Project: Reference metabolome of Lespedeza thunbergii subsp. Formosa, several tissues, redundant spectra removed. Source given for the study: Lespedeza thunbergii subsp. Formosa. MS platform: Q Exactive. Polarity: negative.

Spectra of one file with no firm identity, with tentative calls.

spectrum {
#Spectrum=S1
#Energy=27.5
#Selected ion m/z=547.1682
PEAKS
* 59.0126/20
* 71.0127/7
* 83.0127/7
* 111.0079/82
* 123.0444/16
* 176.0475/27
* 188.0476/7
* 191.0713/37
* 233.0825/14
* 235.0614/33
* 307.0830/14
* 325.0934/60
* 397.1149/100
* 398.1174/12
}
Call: C23H31O15-; most likely C23H32O15 as [M-H]-. No structure assigned.
Annotated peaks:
- 397.1149 C18H21O10-
- 325.0934 C15H17O8-
- 307.0830 C15H15O7-
- 235.0614 C12H11O5-
- 233.0825 C13H13O4-
- 191.0713 C11H11O3-
- 176.0475 C10H8O3-•
- 123.0444 C7H7O2-

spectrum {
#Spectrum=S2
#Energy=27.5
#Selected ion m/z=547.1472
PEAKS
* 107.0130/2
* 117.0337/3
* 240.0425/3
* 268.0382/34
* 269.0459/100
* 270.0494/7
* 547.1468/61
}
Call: Tentative formulas, best first: C27H23N4O9-, score 0.13. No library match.

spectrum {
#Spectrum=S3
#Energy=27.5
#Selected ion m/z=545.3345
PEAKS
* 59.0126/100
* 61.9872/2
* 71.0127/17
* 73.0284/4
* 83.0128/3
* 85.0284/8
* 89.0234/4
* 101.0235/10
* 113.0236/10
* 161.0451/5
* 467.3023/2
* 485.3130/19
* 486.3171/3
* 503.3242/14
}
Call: Neutral losses: C2H2O to 503.3242, C2H4O2 to 485.3130. Tentative formulas, best first: C29H45N4O6-, score 0.17. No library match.

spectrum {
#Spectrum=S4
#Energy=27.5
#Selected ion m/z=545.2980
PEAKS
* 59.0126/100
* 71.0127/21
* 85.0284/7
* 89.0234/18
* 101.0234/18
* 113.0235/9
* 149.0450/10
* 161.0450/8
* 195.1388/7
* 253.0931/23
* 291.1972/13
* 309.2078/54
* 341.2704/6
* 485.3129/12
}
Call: Tentative formulas, best first: C28H41N4O7-, score 0.15. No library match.

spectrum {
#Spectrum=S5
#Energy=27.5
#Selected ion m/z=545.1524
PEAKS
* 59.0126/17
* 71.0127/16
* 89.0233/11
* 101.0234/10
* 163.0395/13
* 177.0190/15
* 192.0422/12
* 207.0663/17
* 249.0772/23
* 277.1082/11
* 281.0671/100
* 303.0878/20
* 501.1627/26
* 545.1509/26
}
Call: Neutral losses: CO2 to 501.1627. Tentative formulas, best first: C24H25N4O11-, score 0.20. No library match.

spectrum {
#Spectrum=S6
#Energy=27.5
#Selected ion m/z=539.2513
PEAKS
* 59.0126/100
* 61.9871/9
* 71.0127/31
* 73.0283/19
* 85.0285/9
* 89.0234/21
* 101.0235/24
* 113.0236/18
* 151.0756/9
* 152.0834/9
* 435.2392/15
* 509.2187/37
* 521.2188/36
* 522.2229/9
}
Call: Small ions: 152.0834 C7H10N3O-. Tentative formulas, best first: C28H35N4O7-, score 0.43. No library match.

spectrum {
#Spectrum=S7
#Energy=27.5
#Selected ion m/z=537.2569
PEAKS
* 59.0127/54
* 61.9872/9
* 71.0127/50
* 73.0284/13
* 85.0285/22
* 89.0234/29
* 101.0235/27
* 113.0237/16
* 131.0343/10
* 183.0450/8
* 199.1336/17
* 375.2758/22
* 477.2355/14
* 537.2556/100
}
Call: Neutral losses: C2H4O2 to 477.2355. Tentative formulas, best first: C25H37N4O9-, score 0.10. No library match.

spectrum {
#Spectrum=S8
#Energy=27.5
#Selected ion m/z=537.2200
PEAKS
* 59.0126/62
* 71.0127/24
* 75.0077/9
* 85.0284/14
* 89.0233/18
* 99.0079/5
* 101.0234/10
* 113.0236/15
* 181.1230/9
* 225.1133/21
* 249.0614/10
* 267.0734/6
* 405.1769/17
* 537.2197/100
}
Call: Tentative formulas, best first: C24H33N4O10-, score 0.23. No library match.

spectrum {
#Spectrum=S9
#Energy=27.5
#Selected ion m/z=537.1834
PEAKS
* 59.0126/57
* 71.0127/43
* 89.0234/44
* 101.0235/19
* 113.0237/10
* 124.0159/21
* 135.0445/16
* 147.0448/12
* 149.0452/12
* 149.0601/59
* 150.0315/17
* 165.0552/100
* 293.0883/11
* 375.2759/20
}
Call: Small ions: 150.0315 C6H4N3O2-. Tentative formulas, best first: C23H29N4O11-, score 0.15. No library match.

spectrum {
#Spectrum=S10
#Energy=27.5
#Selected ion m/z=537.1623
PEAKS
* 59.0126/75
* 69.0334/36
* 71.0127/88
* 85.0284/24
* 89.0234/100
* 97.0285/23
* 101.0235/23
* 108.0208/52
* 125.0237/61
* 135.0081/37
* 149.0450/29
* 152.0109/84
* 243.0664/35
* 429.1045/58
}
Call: Small ions: 108.0208 C4H2N3O-. Tentative formulas, best first: C26H25N4O9-, score 0.14. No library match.

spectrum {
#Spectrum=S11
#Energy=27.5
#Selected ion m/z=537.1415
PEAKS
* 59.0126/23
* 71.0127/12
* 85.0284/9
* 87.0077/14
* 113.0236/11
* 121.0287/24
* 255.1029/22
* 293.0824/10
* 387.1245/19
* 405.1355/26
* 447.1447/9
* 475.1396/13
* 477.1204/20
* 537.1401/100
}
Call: Neutral losses: C2H4O2 to 477.1204. Tentative formulas, best first: C29H21N4O7-, score 0.09. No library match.

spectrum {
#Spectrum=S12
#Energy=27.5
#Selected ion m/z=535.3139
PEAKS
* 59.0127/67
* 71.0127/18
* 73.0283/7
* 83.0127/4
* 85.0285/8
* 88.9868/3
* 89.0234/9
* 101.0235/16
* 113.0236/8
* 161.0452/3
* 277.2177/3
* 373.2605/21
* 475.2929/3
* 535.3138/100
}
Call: Neutral losses: C6H10O5 to 373.2605. Tentative formulas, best first: C27H43N4O7-, score 0.42. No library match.

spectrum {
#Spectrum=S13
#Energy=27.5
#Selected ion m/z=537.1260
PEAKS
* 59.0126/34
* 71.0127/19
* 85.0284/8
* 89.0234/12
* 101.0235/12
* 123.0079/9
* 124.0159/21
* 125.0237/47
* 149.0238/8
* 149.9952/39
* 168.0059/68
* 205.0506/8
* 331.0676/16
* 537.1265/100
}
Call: Tentative formulas, best first: C25H21N4O10-, score 0.09. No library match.

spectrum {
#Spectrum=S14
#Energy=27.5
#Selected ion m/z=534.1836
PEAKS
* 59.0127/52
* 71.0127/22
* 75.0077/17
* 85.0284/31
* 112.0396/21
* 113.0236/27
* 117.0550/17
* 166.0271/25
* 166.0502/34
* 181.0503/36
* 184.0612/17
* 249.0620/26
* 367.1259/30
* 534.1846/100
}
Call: Formula: undetermined. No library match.

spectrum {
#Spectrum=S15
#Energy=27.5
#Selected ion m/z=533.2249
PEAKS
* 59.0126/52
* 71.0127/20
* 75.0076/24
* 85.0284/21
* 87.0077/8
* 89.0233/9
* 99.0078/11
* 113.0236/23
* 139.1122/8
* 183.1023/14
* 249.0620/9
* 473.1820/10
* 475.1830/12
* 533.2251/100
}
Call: Tentative formulas, best first: C25H33N4O9-, score 0.10. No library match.

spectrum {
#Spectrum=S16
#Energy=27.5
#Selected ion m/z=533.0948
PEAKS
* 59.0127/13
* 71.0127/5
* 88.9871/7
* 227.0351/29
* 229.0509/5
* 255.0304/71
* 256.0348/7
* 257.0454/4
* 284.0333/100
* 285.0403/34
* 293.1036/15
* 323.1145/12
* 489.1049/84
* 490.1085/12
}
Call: [M-H]- of C24H22O14; a weak lead is UNII-Y21Y84KXUM, O=C(O)CC(=O)OCC1OC(Oc2c(-c3ccc(O)cc3)oc3cc(O)cc(O)c3c2=O)C(O)C(O)C1O or something close to it.
Annotated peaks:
- 489.1049 C23H21O12-
- 285.0403 C15H9O6-
- 284.0333 C15H8O6-•
- 257.0454 C14H9O5-
- 229.0509 C13H9O4-
- 227.0351 C13H7O4-
Ranked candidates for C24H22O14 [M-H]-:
- UNII-Y21Y84KXUM, O=C(O)CC(=O)OCC1OC(Oc2c(-c3ccc(O)cc3)oc3cc(O)cc(O)c3c2=O)C(O)C(O)C1O, p=0.35
- O=C(O)CC(=O)OC1C(CO)OC(Oc2c(-c3ccc(O)cc3)oc3cc(O)cc(O)c3c2=O)C(O)C1O, p=0.08
- O=C(O)CC(=O)OC1C(O)C(CO)OC(Oc2c(-c3ccc(O)cc3)oc3cc(O)cc(O)c3c2=O)C1O, p=0.07
- something else, p=0.50

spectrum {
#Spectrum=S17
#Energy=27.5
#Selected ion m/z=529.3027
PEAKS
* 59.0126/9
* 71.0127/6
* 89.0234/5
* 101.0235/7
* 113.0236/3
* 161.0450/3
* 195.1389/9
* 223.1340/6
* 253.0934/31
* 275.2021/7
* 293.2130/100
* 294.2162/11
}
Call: A weak lead: MGMG 18:3;O, C27H46O10, [M-H]-.
Annotated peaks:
- 293.2130 C18H29O3-
- 275.2021 C18H27O2-
- 253.0934 C9H17O8-
- 223.1340 C13H19O3-
- 195.1389 C12H19O2-

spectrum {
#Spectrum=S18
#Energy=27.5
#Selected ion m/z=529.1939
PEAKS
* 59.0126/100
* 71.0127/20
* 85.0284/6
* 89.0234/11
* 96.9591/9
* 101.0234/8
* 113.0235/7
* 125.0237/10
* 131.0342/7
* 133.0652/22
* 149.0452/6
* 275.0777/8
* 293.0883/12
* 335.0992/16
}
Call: Tentative formulas, best first: C25H29N4O9-, score 0.10. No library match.

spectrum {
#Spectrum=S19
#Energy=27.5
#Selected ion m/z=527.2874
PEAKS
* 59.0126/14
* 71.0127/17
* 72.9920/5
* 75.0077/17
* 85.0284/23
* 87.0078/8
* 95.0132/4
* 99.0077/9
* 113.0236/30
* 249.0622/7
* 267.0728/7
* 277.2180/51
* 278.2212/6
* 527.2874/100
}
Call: Tentative formulas, best first: C28H39N4O6-, score 0.28. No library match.

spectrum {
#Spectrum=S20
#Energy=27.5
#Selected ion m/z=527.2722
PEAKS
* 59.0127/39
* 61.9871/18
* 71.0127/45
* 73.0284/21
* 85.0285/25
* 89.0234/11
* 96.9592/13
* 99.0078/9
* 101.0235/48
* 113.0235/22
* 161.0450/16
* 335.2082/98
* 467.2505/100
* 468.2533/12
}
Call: Neutral losses: C2H4O2 to 467.2505. Tentative formulas, best first: C24H39N4O9-, score 0.15. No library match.

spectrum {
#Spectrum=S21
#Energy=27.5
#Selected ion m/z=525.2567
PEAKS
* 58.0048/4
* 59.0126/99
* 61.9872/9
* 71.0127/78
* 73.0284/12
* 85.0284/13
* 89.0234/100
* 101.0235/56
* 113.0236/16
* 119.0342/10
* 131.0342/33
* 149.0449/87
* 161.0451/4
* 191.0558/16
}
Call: Tentative formulas, best first: C24H37N4O9-, score 0.10. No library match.

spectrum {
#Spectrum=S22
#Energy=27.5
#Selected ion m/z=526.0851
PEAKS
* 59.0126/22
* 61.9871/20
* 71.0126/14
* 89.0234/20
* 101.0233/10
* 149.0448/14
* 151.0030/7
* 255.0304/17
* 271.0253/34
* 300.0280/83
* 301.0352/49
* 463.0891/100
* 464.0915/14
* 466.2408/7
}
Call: Formula: undetermined. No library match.

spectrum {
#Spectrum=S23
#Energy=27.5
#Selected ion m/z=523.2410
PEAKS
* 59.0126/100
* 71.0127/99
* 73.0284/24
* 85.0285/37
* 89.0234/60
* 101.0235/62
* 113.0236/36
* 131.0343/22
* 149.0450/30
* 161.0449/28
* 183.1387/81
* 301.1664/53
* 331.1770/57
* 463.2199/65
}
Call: Neutral losses: C2H4O2 to 463.2199. Tentative formulas, best first: C24H35N4O9-, score 0.11. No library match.

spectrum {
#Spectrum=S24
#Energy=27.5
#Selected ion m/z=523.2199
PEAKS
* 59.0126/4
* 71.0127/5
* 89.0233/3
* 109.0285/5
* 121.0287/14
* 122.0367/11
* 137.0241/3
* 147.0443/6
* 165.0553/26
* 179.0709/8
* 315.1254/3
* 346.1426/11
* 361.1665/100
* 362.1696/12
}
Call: [M-H]- of C26H36O11; a weak lead is Secoisolariciresinol monoglucoside, COc1cc(CC(CO)C(COC2OC(CO)C(O)C(O)C2O)Cc2ccc(O)c(OC)c2)ccc1O or something close to it. Likely class: Lignan glycosides.
Annotated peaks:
- 361.1665 C20H25O6-
- 346.1426 C19H22O6-•
- 179.0709 C10H11O3-
- 165.0553 C9H9O3-
- 122.0367 C7H6O2-•
- 121.0287 C7H5O2-
Ranked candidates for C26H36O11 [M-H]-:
- Secoisolariciresinol monoglucoside, COc1cc(CC(CO)C(COC2OC(CO)C(O)C(O)C2O)Cc2ccc(O)c(OC)c2)ccc1O, p=0.56
- something else, p=0.44

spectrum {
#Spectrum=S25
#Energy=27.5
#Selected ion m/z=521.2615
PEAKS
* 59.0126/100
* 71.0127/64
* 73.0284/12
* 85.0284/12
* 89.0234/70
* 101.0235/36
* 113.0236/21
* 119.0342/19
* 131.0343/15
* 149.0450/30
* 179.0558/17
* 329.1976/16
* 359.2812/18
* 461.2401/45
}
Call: Neutral losses: C2H4O2 to 461.2401. Tentative formulas, best first: C25H37N4O8-, score 0.14. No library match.

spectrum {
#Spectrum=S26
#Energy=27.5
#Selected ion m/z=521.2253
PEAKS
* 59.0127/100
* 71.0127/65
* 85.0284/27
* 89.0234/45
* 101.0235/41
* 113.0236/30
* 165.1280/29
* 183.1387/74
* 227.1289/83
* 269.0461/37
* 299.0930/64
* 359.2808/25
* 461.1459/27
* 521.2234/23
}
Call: Tentative formulas, best first: C24H33N4O9-, score 0.10. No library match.

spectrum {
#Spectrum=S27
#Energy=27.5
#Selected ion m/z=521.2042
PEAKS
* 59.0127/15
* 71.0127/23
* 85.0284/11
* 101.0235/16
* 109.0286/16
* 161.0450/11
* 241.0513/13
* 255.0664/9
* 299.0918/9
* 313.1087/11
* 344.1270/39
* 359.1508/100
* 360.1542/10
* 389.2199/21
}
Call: Neutral losses: C6H10O5 to 359.1508. Formula: undetermined. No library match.

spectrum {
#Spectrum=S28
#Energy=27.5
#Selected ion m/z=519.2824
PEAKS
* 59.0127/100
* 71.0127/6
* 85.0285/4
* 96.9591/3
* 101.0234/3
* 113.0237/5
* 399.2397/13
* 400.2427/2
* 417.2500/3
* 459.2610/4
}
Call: Tentative formulas, best first: C26H39N4O7-, score 0.14. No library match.

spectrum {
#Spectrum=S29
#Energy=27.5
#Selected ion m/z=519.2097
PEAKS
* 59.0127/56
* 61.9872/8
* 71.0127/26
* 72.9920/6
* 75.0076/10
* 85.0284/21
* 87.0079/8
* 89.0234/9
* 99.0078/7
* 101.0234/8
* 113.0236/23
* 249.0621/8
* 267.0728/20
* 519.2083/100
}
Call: Tentative formulas, best first: C24H31N4O9-, score 0.24. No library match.
